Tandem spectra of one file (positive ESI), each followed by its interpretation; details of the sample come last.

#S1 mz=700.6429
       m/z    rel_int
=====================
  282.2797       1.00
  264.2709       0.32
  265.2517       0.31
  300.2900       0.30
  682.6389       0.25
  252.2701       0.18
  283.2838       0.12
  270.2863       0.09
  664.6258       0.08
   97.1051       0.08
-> Ion C42H86NO6+, likely [M+H]+ of C42H85NO6; structure open. Confidence 0.83. RT 11.5 min.

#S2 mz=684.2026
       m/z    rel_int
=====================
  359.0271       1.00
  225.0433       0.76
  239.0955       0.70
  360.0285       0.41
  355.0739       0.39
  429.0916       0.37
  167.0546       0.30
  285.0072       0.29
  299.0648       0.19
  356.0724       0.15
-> Reads as siloxane background ion. Confidence 0.95. RT 10.7 min.

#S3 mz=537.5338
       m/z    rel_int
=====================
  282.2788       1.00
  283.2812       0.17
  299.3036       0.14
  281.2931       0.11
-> Tentatively N-[2-(hexadecanoylamino)ethyl]hexadecanamide, CCCCCCCCCCCCCCCC(=O)NCCNC(=O)CCCCCCCCCCCCCCC or a related isomer (C34H68N2O2, [M+H]+). A better scan would help confirm this. Confidence 0.68. RT 10.4 min.
Ranked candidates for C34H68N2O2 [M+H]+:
- N-[2-(hexadecanoylamino)ethyl]hexadecanamide, CCCCCCCCCCCCCCCC(=O)NCCNC(=O)CCCCCCCCCCCCCCC (0.68)
- 2-hexyl-N-[2-(2-hexyldecanoylamino)ethyl]decanamide, CCCCCCCCC(CCCCCC)C(=O)NCCNC(=O)C(CCCCCC)CCCCCCCC (0.04)
- other (0.28)

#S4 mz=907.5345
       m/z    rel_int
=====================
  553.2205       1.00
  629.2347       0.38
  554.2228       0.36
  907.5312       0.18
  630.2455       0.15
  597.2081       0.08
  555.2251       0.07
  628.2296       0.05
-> Ion formula probably C55H72N4NaO6+. Confidence 0.51. RT 11.4 min.
Ranked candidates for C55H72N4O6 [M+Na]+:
- Pheophytin-b, C=Cc1c(C)c2cc3nc(c4c5[nH]c(cc6nc(cc1[nH]2)C(C=O)=C6CC)c(C)c5C(=O)C4C(=O)OC)C(CCC(=O)OCC=C(C)CCCC(C)CCCC(C)CCCC(C)C)C3C (0.13)
- other (0.87)

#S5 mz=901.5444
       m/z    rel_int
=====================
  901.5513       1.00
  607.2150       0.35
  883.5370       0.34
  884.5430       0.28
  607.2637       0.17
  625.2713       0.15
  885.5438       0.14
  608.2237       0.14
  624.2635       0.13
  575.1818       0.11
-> Losses from the precursor: H2O to 883.5370. Ion formula probably C55H73N4O7+. A better scan would help confirm this. Confidence 0.69. RT 10.6 min.

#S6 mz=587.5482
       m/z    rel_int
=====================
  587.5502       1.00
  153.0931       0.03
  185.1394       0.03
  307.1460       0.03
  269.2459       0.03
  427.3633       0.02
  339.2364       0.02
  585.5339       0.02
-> Composition C36H72N2NaO2+; not identified further. Another ion of the same compound would help confirm this. RT 11.4 min.

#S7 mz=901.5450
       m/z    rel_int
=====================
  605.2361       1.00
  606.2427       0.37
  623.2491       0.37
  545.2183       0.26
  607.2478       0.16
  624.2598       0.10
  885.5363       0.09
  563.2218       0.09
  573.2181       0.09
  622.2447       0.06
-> Tentatively C=Cc1c(C)c2cc3nc(c4c5[nH]c(cc6nc(cc1[nH]2)C(C=O)=C6CC)c(C)c5C(=O)C4(O)C(=O)OC)C(CCC(=O)OCC=C(C)CCCC(C)CCCC(C)CCCC(C)C)C3C or a related isomer (C55H72N4O7, [M+H]+). Confidence 0.50. RT 11.2 min.
Ranked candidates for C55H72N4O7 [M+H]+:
- C=Cc1c(C)c2cc3nc(c4c5[nH]c(cc6nc(cc1[nH]2)C(C=O)=C6CC)c(C)c5C(=O)C4(O)C(=O)OC)C(CCC(=O)OCC=C(C)CCCC(C)CCCC(C)CCCC(C)C)C3C (0.50)
- other (0.50)

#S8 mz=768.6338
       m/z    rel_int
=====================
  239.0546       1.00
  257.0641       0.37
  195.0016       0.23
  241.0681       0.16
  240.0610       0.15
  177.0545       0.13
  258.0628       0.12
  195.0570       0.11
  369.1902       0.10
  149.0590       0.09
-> Tentatively the lipid HexCer 39:1;O3 (C45H87NO9, [M+H-H2O]+). Confidence 0.67. RT 10.9 min.

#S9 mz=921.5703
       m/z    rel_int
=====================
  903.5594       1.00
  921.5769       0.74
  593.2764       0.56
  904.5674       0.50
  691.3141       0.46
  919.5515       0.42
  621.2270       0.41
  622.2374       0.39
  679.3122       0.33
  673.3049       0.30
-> Losses from the precursor: H2O to 903.5594. No formula scored well. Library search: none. RT 10.1 min.

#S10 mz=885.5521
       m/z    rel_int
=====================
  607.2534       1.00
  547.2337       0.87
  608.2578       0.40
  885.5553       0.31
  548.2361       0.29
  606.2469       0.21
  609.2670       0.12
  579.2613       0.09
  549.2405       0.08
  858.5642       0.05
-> Ion C55H73N4O6+, likely [M+H]+ of C55H72N4O6; structure open. Confidence 0.90. RT 11.4 min.
Ranked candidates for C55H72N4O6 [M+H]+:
- C=CC1=C(C)C2=NC1=CC1=NC(=C(CC)C1=CO)C=c1[nH]c3c(c1C)C(=O)C(C(=O)OC)C=3C1=NC(=C2)C(C)C1CCC(=O)OCC=C(C)CCCC(C)CCCC(C)CCCC(C)C (0.30)
- C=CC1=C(C)C2=NC1=CC1=NC(=CC3=NC4=C(C5=NC(=C2)C(C)C5CCC(=O)OCC=C(C)CCCC(C)CCCC(C)CCCC(C)C)C(O)(C(=O)OC)C(=O)C4=C3C)C(CC)=C1C (0.07)
- C=CC1=C2C=C3N=C(C=c4[nH]c5c(c4C)C(=O)C(C(=O)OC)C=5C4=NC(=CC(=N2)C1=CO)C(C)C4CCC(=O)OCC=C(C)CCCC(C)CCCC(C)CCCC(C)C)C(CC)=C3C (0.04)
- other (0.59)

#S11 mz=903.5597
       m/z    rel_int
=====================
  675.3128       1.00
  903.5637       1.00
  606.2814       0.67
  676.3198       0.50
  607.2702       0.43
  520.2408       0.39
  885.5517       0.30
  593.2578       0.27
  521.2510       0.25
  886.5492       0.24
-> Losses from the precursor: H2O to 885.5517. Ion C55H75N4O7+, likely [M+H]+ of C55H74N4O7; structure open. A better scan would help confirm this. Confidence 0.77. RT 10.5 min.

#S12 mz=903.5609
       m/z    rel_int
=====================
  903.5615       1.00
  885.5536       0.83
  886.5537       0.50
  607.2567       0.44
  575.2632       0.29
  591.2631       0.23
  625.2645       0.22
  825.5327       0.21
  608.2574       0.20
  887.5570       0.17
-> Losses from the precursor: H2O to 885.5536. Ion C55H75N4O7+, likely [M+H]+ of C55H74N4O7; structure open. Confidence 0.81. RT 11.1 min.
Ranked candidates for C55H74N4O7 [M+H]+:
- C=Cc1c(C)c2cc3nc(c4c5nc(cc6[nH]c(cc1[nH]2)c(C)c6CC)C(C)=C5C(=O)OC4(O)C(=O)OC)C(CCC(=O)OCC=C(C)CCCC(C)CCCC(C)CCCC(C)C)C3C (0.18)
- C=Cc1c(C)c2cc3nc(c4c5[nH]c(cc6nc(cc1[nH]2)C(CO)=C6CC)c(C)c5C(=O)C4(O)C(=O)OC)C(CCC(=O)OCC=C(C)CCCC(C)CCCC(C)CCCC(C)C)C3C (in silico) (0.03)
- other (0.79)

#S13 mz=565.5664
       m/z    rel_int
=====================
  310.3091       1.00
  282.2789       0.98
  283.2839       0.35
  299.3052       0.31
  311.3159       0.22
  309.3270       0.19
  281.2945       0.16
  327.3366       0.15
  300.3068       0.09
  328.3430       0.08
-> Likely N-[2-(hexadecanoylamino)ethyl]octadecanamide, CCCCCCCCCCCCCCCCCC(=O)NCCNC(=O)CCCCCCCCCCCCCCC or a close isomer (C36H72N2O2, [M+H]+). Confidence 0.72. RT 11.4 min.
Ranked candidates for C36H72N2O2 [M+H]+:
- N-[2-(hexadecanoylamino)ethyl]octadecanamide, CCCCCCCCCCCCCCCCCC(=O)NCCNC(=O)CCCCCCCCCCCCCCC (0.72)
- other (0.28)

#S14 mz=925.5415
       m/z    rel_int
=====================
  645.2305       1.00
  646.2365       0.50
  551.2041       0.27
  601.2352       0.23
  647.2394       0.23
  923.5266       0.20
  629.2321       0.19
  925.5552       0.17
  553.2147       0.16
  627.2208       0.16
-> Ion C55H74N4NaO7+, likely [M+Na]+ of C55H74N4O7; structure open. Another ion of the same compound would help confirm this. Confidence 0.75. RT 11.1 min.

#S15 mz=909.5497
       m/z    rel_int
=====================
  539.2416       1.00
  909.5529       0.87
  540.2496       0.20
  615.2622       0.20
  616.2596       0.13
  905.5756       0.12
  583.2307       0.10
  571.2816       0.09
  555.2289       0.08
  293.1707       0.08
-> Ion formula probably C55H74N4NaO6+. Confidence 0.58. RT 10.6 min.

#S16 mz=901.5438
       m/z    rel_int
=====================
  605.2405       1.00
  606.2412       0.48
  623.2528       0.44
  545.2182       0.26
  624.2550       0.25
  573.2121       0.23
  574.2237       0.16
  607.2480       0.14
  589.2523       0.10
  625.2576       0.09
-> Tentatively C=Cc1c(C)c2cc3nc(c4c5[nH]c(cc6nc(cc1[nH]2)C(C=O)=C6CC)c(C)c5C(=O)C4(O)C(=O)OC)C(CCC(=O)OCC=C(C)CCCC(C)CCCC(C)CCCC(C)C)C3C or a related isomer (C55H72N4O7, [M+H]+). Class: Tetrapyrroles and derivatives. Confidence 0.51. RT 11.8 min.
Ranked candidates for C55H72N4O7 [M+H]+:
- C=Cc1c(C)c2cc3nc(c4c5[nH]c(cc6nc(cc1[nH]2)C(C=O)=C6CC)c(C)c5C(=O)C4(O)C(=O)OC)C(CCC(=O)OCC=C(C)CCCC(C)CCCC(C)CCCC(C)C)C3C (0.51)
- other (0.49)

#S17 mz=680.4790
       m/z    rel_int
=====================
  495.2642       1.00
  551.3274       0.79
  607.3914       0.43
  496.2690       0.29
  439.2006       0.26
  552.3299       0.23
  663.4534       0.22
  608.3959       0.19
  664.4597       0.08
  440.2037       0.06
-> Losses from the precursor: NH3 to 663.4534. Likely Tris(2,4-di-tert-butylphenyl)phosphate, CC(C)(C)c1ccc(OP(=O)(Oc2ccc(C(C)(C)C)cc2C(C)(C)C)Oc2ccc(C(C)(C)C)cc2C(C)(C)C)c(C(C)(C)C)c1 (C42H63O4P, [M+NH4]+). Confidence 0.80. RT 10.3 min.
Ranked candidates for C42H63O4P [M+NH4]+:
- Tris(2,4-di-tert-butylphenyl)phosphate, CC(C)(C)c1ccc(OP(=O)(Oc2ccc(C(C)(C)C)cc2C(C)(C)C)Oc2ccc(C(C)(C)C)cc2C(C)(C)C)c(C(C)(C)C)c1 (0.80)
- other (0.20)

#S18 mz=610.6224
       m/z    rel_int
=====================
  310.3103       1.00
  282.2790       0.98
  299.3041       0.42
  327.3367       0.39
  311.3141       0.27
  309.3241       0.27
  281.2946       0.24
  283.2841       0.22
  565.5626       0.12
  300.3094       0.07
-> Candidate ion formulas, none certain: C38H80N3O2+ (62% of fragment height). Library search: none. RT 11.5 min.

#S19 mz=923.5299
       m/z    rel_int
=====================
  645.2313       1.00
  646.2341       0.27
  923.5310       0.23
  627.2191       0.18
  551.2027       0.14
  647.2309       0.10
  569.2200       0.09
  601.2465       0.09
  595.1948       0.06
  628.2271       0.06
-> Ion formula probably C55H72N4NaO7+. A better scan would help confirm this. Confidence 0.72. RT 11.1 min.

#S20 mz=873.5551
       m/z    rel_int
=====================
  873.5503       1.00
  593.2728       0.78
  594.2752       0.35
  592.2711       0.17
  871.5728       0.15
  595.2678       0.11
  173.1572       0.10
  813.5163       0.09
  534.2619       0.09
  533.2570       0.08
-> Reads as siloxane background ion. A better scan would help confirm this. Confidence 0.85. RT 10.7 min.

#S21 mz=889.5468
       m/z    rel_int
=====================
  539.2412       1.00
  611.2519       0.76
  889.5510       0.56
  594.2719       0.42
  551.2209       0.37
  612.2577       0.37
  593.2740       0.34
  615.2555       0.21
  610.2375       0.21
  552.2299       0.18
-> Ion formula probably C54H73N4O7+. The call may need more than this one scan. Confidence 0.56. RT 10.5 min.

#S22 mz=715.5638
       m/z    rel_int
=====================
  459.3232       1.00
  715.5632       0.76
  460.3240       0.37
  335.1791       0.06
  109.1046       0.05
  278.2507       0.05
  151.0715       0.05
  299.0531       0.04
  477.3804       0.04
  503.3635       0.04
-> Ion formula probably C46H76NaO4+. Another ion of the same compound would help confirm this. Confidence 0.75. RT 12.0 min.

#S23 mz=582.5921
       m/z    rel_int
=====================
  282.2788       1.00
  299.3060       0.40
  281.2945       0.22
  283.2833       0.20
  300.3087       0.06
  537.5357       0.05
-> Likely N-[2-(hexadecanoylamino)ethyl]octadecanamide, CCCCCCCCCCCCCCCCCC(=O)NCCNC(=O)CCCCCCCCCCCCCCC or a close isomer (C36H72N2O2, [M+NH4]+). Confidence 0.71. RT 10.4 min.
Ranked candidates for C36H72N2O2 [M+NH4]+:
- N-[2-(hexadecanoylamino)ethyl]octadecanamide, CCCCCCCCCCCCCCCCCC(=O)NCCNC(=O)CCCCCCCCCCCCCCC (0.71)
- other (0.29)

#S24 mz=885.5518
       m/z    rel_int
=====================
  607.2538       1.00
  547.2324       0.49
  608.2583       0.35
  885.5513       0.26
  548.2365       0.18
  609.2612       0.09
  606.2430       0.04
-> Ion C55H73N4O6+, likely [M+H]+ of C55H72N4O6; structure open. Confidence 0.90. RT 12.1 min.
Ranked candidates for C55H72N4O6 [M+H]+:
- C=CC1=C(C)C2=NC1=CC1=NC(=C(CC)C1=CO)C=c1[nH]c3c(c1C)C(=O)C(C(=O)OC)C=3C1=NC(=C2)C(C)C1CCC(=O)OCC=C(C)CCCC(C)CCCC(C)CCCC(C)C (0.30)
- C=CC1=C(C)C2=NC1=CC1=NC(=CC3=NC4=C(C5=NC(=C2)C(C)C5CCC(=O)OCC=C(C)CCCC(C)CCCC(C)CCCC(C)C)C(O)(C(=O)OC)C(=O)C4=C3C)C(CC)=C1C (0.07)
- C=CC1=C2C=C3N=C(C=c4[nH]c5c(c4C)C(=O)C(C(=O)OC)C=5C4=NC(=CC(=N2)C1=CO)C(C)C4CCC(=O)OCC=C(C)CCCC(C)CCCC(C)CCCC(C)C)C(CC)=C3C (0.04)
- other (0.59)

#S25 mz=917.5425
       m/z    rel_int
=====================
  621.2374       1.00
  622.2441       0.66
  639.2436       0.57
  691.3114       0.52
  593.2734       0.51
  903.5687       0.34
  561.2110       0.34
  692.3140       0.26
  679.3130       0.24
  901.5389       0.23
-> Ion C55H73N4O8+, likely [M+H]+ of C55H72N4O8; structure open. A better scan would help confirm this. Confidence 0.73. RT 10.2 min.

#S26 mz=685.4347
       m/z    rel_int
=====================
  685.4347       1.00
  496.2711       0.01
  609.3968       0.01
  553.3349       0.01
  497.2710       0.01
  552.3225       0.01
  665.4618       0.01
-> Ion formula probably C42H63NaO4P+. Another ion of the same compound would help confirm this. RT 10.3 min.

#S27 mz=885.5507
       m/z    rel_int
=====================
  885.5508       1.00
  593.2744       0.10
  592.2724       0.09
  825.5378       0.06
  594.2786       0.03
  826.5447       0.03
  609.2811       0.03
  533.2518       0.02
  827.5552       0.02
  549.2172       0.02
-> Ion formula probably C55H73N4O6+. Confidence 0.69. RT 10.8 min.
Ranked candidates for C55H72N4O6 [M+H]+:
- C=CC1=C(C)C2=NC1=CC1=NC(=C(CC)C1=CO)C=c1[nH]c3c(c1C)C(=O)C(C(=O)OC)C=3C1=NC(=C2)C(C)C1CCC(=O)OCC=C(C)CCCC(C)CCCC(C)CCCC(C)C (0.15)
- Pheophytin-b, C=Cc1c(C)c2cc3nc(c4c5[nH]c(cc6nc(cc1[nH]2)C(C=O)=C6CC)c(C)c5C(=O)C4C(=O)OC)C(CCC(=O)OCC=C(C)CCCC(C)CCCC(C)CCCC(C)C)C3C (0.11)
- C=CC1=C(CO)c2cc3[nH]c(cc4nc(c5c6[nH]c(cc1n2)c(C)c6C(O)=C5C(=O)OC)C(CCC(=O)OCC=C(C)CCCC(C)CCCC(C)CCCC(C)C)C4C)c(C)c3C=C (0.06)
- CCC1c2cc3[nH]c4c(c3C)C(=O)C(C(=O)OC)=c4c3nc(cc4[nH]c(cc(n2)C1C)c(=C(C)O)c4C)C(C)C3CCC(=O)OCC=C(C)CCCC(C)CCC=C(C)CCC=C(C)C (0.03)
- other (0.65)

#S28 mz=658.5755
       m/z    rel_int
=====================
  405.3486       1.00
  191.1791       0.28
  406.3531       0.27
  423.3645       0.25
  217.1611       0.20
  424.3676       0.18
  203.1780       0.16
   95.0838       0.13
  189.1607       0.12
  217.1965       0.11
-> Ion formula probably C42H76NO4+. A better scan would help confirm this. Some main peaks are unassigned, so the spectrum may be mixed. RT 10.8 min.

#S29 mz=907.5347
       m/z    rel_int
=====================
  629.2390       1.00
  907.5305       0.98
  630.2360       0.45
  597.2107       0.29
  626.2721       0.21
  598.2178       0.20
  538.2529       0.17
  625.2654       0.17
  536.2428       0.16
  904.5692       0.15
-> Ion formula probably C55H72N4NaO6+. RT 12.1 min.

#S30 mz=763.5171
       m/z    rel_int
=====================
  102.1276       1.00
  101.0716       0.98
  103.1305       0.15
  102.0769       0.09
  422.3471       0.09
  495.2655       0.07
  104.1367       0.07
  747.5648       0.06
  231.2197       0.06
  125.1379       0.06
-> Fragments with one fitting formula: 102.1276 C6H16N+, 101.0716 C4H9N2O+. No formula scored well. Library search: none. RT 10.3 min.

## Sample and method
Species: Atta texana
MS platform: maXis
Extract: dichloromethane-methanol (2:1)
Setting: fungus garden layer B
Method: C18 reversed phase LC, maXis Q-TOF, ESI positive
Material: fungus garden
Data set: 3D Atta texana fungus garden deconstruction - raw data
